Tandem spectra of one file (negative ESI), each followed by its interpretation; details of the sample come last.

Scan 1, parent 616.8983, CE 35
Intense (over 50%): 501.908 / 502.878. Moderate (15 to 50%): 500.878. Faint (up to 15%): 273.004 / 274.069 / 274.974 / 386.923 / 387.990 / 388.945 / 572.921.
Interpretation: Likely inorganic or metal-containing ion. It comes off at 9.7 min.

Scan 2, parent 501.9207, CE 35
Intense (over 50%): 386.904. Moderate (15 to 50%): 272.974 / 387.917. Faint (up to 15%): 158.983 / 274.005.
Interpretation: Likely inorganic or metal-containing ion. It comes off at 9.8 min.

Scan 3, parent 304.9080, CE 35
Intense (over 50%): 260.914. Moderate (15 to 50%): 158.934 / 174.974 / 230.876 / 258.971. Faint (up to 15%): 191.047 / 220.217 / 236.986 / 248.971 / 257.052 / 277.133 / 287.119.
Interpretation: Likely inorganic or metal-containing ion. It comes off at 10.5 min.

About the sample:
Listed for the study as a whole: Petroselinum crispum, blank sample
Acquired on: LTQ-FT (Thermo Fisher Scientific)
Sample metadata: tissue: shoot; cultivar: Paramount; treatment: cultivation shelf grown, 15N labeled; organism: Petroselinum crispum
Dataset: LC-MS analysis of parsley
Accession: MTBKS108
